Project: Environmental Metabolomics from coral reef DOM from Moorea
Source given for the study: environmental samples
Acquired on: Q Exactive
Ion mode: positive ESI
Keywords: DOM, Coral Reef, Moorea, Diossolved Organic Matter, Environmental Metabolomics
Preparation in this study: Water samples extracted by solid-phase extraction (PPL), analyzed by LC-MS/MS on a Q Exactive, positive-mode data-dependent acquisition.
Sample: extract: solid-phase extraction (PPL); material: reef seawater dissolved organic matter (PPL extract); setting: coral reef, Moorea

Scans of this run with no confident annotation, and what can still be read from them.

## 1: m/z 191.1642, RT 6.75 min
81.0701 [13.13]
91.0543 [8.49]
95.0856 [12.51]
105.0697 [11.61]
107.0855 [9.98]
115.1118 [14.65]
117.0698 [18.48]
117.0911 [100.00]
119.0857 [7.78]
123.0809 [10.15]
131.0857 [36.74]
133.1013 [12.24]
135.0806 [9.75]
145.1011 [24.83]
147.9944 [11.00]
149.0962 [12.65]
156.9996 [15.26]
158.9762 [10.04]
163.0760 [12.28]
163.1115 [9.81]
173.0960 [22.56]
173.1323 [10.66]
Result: Likely formula C10H22O3 ([M+H]+, ion C10H23O3+).

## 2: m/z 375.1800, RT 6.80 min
81.0702 [3.57]
85.0286 [97.92] = C4H5O2+
86.0320 [24.27]
93.0700 [3.35]
95.0857 [4.53] = C7H11+
97.1014 [4.14] = C7H13+
107.0858 [3.71]
121.1013 [3.63]
177.1639 [3.16]
178.1674 [6.63]
195.1746 [3.52]
196.1781 [6.76]
255.1375 [3.23]
265.0498 [5.56]
269.1541 [3.63]
297.1480 [3.52]
297.2080 [4.28]
298.2094 [20.75]
311.0551 [3.98]
329.1745 [4.35] = C20H25O4+ (CH2O2 lost)
357.1703 [4.47] = C21H25O5+ (H2O lost)
375.1823 [100.00] = C21H27O6+ precursor
Result: Ion formula probably C21H27O6+. A better scan would help confirm this.

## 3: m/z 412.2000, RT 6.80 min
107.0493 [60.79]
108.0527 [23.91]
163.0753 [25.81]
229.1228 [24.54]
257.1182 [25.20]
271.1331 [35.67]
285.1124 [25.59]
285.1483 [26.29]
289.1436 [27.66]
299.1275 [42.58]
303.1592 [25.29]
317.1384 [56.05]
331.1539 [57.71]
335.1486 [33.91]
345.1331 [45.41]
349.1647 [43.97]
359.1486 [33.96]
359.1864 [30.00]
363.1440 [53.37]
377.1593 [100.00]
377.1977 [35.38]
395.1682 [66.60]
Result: Fragments with one fitting formula: 107.0493 C7H7O+.

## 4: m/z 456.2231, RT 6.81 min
81.0701 [38.01] = C6H9+
83.0494 [76.12] = C5H7O+
99.0442 [67.43] = C5H7O2+
109.0648 [33.08] = C7H9O+
127.0755 [56.10] = C7H11O2+
269.1176 [33.72]
283.1330 [37.08]
287.1276 [33.94]
297.1482 [40.06] = C19H21O3+
301.1434 [49.73]
315.1591 [34.89] = C19H23O4+
343.1543 [66.70] = C20H23O5+
361.1277 [33.33] = C19H21O7+ (C3H13NO2 lost)
361.1655 [52.49] = C20H25O6+ (C2H9NO3 lost)
371.1484 [41.70] = C21H23O6+ (CH11NO3 lost)
375.1802 [45.17] = C21H27O6+ (CH7NO3 lost)
379.1811 [33.54]
389.1618 [62.06]
393.1955 [33.40]
403.1759 [57.67] = C22H27O7+ (2 H2O + NH3 lost)
407.1741 [54.83]
421.1899 [100.00]
Result: Likely formula C22H30O9 ([M+NH4]+, ion C22H34NO9+).

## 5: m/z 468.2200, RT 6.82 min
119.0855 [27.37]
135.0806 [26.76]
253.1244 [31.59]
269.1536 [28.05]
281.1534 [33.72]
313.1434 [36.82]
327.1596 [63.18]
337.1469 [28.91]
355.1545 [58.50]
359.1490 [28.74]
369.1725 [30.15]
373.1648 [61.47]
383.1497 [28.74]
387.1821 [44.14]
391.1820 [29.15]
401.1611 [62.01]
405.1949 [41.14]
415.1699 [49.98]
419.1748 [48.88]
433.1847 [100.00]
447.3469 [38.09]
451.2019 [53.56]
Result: Fragments with one fitting formula: 135.0806 C9H11O+, 119.0855 C9H11+.

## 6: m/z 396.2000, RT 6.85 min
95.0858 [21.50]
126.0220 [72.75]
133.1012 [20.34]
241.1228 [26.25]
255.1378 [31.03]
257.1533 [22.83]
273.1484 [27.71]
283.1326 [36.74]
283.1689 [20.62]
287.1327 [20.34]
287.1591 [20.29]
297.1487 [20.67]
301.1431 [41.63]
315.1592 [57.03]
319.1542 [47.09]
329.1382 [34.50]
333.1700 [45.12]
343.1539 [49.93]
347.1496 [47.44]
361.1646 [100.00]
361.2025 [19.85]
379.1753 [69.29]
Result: Ion formula C18H31NNaO7+; adduct and structure open. Another ion of the same compound would help confirm this.

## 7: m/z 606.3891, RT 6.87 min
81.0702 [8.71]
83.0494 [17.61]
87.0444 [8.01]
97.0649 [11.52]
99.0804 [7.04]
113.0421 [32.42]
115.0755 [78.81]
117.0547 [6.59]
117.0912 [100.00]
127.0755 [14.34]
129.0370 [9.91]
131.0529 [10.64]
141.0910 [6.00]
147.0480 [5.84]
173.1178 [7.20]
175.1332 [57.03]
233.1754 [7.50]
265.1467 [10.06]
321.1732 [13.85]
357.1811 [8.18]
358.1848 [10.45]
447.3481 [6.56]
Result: Fragments with one fitting formula: 173.1178 C9H17O3+, 141.0910 C8H13O2+, 127.0755 C7H11O2+, 117.0912 C6H13O2+, 117.0547 C5H9O3+, 115.0755 C6H11O2+, 99.0804 C6H11O+, 97.0649 C6H9O+, 87.0444 C4H7O2+, 83.0494 C5H7O+, 81.0702 C6H9+.

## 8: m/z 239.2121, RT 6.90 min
75.0555 [11.11] = C2H7N2O+
83.0857 [1.44] = C6H11+
93.0700 [0.61]
95.0856 [0.65] = C7H11+
99.0441 [3.17]
105.0700 [0.65] = C8H9+
107.0856 [0.78] = C8H11+
119.0857 [1.17] = C9H11+
121.1012 [0.61]
133.1012 [0.99]
137.0962 [0.65] = C9H13O+
147.0806 [1.45]
147.1167 [0.66] = C11H15+ (C3H12N2O lost)
157.1337 [15.93] = C8H17N2O+ (C6H10 lost)
161.0960 [1.52]
165.0910 [0.73]
179.0708 [0.76]
179.1070 [2.02]
189.1277 [0.83]
207.1017 [1.62]
221.1171 [0.80]
239.2119 [100.00] = C14H27N2O+ precursor
Result: Likely formula C14H26N2O ([M+H]+, ion C14H27N2O+).

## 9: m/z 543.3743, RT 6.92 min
81.0701 [24.30] = C6H9+
83.0494 [100.00] = C5H7O+
85.0286 [5.54] = C4H5O2+
85.0649 [7.39] = C5H9O+
87.0443 [23.60] = C4H7O2+
99.0442 [13.23] = C5H7O2+
101.0598 [15.26] = C5H9O2+
109.0651 [10.68] = C7H9O+
111.0807 [6.87] = C7H11O+
115.0756 [19.20] = C6H11O2+
117.0911 [22.07] = C6H13O2+
127.0755 [71.63] = C7H11O2+
129.0910 [17.75] = C7H13O2+
141.0910 [19.90] = C8H13O2+
159.1017 [12.38] = C8H15O3+
175.1332 [4.97] = C9H19O3+
185.1173 [8.51] = C10H17O3+
187.1330 [4.91] = C10H19O3+
217.1436 [6.45] = C11H21O4+
293.1964 [4.98] = C14H29O6+
447.3476 [6.23]
543.3679 [6.37]
Result: Likely formula C26H54O11 ([M+H]+, ion C26H55O11+).

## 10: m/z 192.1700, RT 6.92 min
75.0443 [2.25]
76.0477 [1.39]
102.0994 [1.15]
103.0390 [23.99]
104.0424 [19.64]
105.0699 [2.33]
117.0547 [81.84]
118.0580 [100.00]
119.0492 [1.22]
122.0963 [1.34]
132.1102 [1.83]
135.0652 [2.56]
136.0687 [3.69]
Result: Unknown.

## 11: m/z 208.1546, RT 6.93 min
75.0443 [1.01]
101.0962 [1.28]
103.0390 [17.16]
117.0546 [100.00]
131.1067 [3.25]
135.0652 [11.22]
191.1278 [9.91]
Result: Likely formula C9H18O4 ([M+NH4]+, ion C9H22NO4+). Much of the strong signal is not assigned to this ion.

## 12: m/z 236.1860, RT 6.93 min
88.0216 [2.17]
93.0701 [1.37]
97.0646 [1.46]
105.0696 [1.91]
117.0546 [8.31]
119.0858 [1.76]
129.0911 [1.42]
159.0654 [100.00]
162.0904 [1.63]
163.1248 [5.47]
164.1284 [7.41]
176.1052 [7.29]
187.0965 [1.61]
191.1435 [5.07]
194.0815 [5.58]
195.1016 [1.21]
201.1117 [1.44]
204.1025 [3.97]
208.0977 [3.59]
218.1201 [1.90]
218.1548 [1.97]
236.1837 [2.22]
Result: Ion formula probably C11H26NO4+. This spectrum alone may not be enough to confirm it. Much of the strong signal is not assigned to this ion.

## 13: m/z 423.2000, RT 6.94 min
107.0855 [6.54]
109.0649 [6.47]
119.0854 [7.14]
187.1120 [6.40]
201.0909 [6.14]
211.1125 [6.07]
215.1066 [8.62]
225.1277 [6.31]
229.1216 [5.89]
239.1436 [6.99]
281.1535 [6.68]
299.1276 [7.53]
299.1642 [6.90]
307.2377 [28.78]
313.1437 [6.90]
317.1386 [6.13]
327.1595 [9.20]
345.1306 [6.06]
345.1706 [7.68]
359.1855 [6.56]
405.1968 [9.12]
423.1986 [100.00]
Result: Fragments with one fitting formula: 119.0854 C9H11+, 109.0649 C7H9O+, 107.0855 C8H11+.

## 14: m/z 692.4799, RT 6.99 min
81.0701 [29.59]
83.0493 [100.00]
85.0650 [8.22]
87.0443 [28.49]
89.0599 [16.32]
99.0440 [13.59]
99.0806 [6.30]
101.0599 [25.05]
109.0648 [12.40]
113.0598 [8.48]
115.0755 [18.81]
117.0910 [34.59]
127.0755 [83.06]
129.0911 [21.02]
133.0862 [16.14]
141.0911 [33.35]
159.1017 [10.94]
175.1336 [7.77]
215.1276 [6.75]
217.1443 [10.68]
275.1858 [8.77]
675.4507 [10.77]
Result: Fragments with one fitting formula: 159.1017 C8H15O3+, 141.0911 C8H13O2+, 133.0862 C6H13O3+, 129.0911 C7H13O2+, 127.0755 C7H11O2+, 117.0910 C6H13O2+, 115.0755 C6H11O2+, 113.0598 C6H9O2+, 109.0648 C7H9O+, 101.0599 C5H9O2+, 99.0806 C6H11O+, 99.0440 C5H7O2+, 89.0599 C4H9O2+, 87.0443 C4H7O2+, 85.0650 C5H9O+, 83.0493 C5H7O+, 81.0701 C6H9+.

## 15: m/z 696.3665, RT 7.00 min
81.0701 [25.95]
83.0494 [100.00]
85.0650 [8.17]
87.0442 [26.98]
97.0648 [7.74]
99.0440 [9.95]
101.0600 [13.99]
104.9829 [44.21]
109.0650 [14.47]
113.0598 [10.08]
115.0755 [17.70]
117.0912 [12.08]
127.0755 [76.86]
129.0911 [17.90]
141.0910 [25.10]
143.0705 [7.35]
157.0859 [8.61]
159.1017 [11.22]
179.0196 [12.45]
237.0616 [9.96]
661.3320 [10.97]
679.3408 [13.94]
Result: Precursor loses NH3 to 679.3408. Fragments with one fitting formula: 159.1017 C8H15O3+, 157.0859 C8H13O3+, 143.0705 C7H11O3+, 141.0910 C8H13O2+, 129.0911 C7H13O2+, 127.0755 C7H11O2+, 117.0912 C6H13O2+, 115.0755 C6H11O2+, 113.0598 C6H9O2+, 109.0650 C7H9O+, 101.0600 C5H9O2+, 99.0440 C5H7O2+, 97.0648 C6H9O+, 87.0442 C4H7O2+, 85.0650 C5H9O+, 83.0494 C5H7O+, 81.0701 C6H9+. Candidate ion formulas, none certain: C29H62NO13S2+ (score 0.09, explains 96%).

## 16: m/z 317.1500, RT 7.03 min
109.0649 [1.70]
138.0916 [3.01]
148.0395 [3.02]
157.1010 [2.01]
183.1167 [2.03]
191.1194 [1.83]
211.1124 [1.90]
212.1067 [7.09] = C14H14NO+
214.1237 [3.08]
215.0821 [2.10]
228.0874 [2.63]
229.0978 [2.68]
229.1346 [16.13] = C14H17N2O+ (C3H4O3 lost)
240.1019 [5.11] = C15H14NO2+ (C2H7NO2 lost)
242.1034 [1.94]
243.1136 [15.34] = C14H15N2O2+ (C3H6O2 lost)
257.1288 [100.00] = C15H17N2O2+ (C2H4O2 lost)
268.0968 [1.65]
271.1693 [2.64]
285.1234 [99.46] = C16H17N2O3+ (CH4O lost)
299.1289 [1.92]
299.1640 [3.66]
Result: Likely formula C17H20N2O4 ([M+H]+, ion C17H21N2O4+).

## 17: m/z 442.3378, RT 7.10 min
81.0700 [2.02]
89.0598 [1.62]
97.0650 [2.57]
99.0441 [3.30]
99.0805 [5.89] = C6H11O+
101.0962 [4.73] = C6H13O+
115.0755 [15.03] = C6H11O2+
117.0550 [1.96]
117.0911 [100.00] = C6H13O2+
123.0804 [2.12]
157.1224 [2.04]
175.1331 [45.09] = C9H19O3+
183.1018 [2.28]
233.1749 [15.75] = C12H25O4+
251.1855 [3.81]
291.2161 [3.06]
347.1482 [1.60]
375.1394 [1.67]
393.1502 [1.89]
407.1624 [2.16]
425.2169 [1.61]
425.3110 [10.66] = C21H45O8+ (NH3 lost)
Result: [M+NH4]+ of C21H44O8, probably PPG (7), CC(O)COC(C)COC(C)COC(C)COC(C)COC(C)COC(C)CO. Likely class: Organooxygen compounds.
Candidates for C21H44O8 [M+NH4]+, with the chance of each: PPG (7), CC(O)COC(C)COC(C)COC(C)COC(C)COC(C)COC(C)CO 0.75; CC(O)COCC(C)OCC(C)OCC(C)OCC(C)OCC(C)OCC(C)O 0.04; not listed 0.21

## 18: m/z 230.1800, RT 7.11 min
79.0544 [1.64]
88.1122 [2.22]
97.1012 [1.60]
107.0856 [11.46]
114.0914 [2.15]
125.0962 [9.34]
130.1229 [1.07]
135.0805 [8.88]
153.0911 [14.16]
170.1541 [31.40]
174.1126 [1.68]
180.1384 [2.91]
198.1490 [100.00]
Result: Unknown.

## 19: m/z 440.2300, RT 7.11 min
285.1489 [29.10]
299.1273 [33.89]
299.1643 [34.69] = C19H23O3+
313.1437 [34.35] = C19H21O4+
317.1753 [28.74] = C19H25O4+
327.1595 [49.78] = C20H23O4+
345.1325 [35.25] = C19H21O6+ (C3H13NO2 lost)
345.1701 [47.56] = C20H25O5+ (C2H9NO3 lost)
355.1538 [33.89] = C21H23O5+ (CH11NO3 lost)
359.1855 [42.38] = C21H27O5+ (CH7NO3 lost)
363.1472 [30.03]
363.1788 [32.23]
373.1672 [44.41]
377.1574 [35.62]
377.2002 [30.40]
387.1808 [51.71] = C22H27O6+ (2 H2O + NH3 lost)
391.1298 [32.28]
391.1804 [43.95]
405.1509 [44.78]
405.1970 [100.00]
408.2871 [38.35]
423.2106 [46.07]
Result: Likely formula C22H30O8 ([M+NH4]+, ion C22H34NO8+).

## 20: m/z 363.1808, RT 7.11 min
105.0700 [28.22] = C8H9+
133.0650 [81.59] = C9H9O+
145.1012 [27.10] = C11H13+
157.1013 [29.10] = C12H13+
171.1167 [29.08] = C13H15+
174.0914 [66.94]
175.0950 [58.40]
202.0865 [78.47]
203.0898 [80.37]
225.1281 [29.22] = C16H17O+
229.1230 [31.03] = C15H17O2+
239.1431 [28.93] = C17H19O+
243.1383 [26.83] = C16H19O2+
257.1539 [30.76] = C17H21O2+
285.1487 [50.83] = C18H21O3+ (C2H6O3 lost)
299.1641 [45.34] = C19H23O3+ (CH2O2 + H2O lost)
303.1596 [31.27] = C18H23O4+ (C2H4O2 lost)
313.1432 [30.93] = C19H21O4+ (CH6O2 lost)
317.1752 [35.99] = C19H25O4+ (CH2O2 lost)
327.1594 [35.62] = C20H23O4+ (2 H2O lost)
345.1698 [67.72] = C20H25O5+ (H2O lost)
363.1808 [100.00] = C20H27O6+ precursor
Result: Likely formula C20H26O6 ([M+H]+, ion C20H27O6+).

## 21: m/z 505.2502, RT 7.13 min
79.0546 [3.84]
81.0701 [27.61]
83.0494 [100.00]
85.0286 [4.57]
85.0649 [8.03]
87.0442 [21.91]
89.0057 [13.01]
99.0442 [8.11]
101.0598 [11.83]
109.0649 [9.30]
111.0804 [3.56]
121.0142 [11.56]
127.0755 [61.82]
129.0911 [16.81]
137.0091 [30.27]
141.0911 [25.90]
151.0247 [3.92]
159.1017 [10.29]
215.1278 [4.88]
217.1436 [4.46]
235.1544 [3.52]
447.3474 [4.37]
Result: Fragments with one fitting formula: 159.1017 C8H15O3+, 141.0911 C8H13O2+, 129.0911 C7H13O2+, 127.0755 C7H11O2+, 109.0649 C7H9O+, 101.0598 C5H9O2+, 99.0442 C5H7O2+, 87.0442 C4H7O2+, 85.0649 C5H9O+, 83.0494 C5H7O+, 81.0701 C6H9+.

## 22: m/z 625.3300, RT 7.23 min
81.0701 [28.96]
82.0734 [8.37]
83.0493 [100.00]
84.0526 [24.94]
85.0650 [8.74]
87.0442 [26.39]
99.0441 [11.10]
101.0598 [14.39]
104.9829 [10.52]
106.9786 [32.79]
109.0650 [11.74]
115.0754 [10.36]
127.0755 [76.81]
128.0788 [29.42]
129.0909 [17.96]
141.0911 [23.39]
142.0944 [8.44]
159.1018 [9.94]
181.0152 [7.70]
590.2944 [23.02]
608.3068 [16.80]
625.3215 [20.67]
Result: Fragments with one fitting formula: 159.1018 C8H15O3+, 141.0911 C8H13O2+, 129.0909 C7H13O2+, 127.0755 C7H11O2+, 115.0754 C6H11O2+, 109.0650 C7H9O+, 101.0598 C5H9O2+, 99.0441 C5H7O2+, 87.0442 C4H7O2+, 85.0650 C5H9O+, 83.0493 C5H7O+, 81.0701 C6H9+.
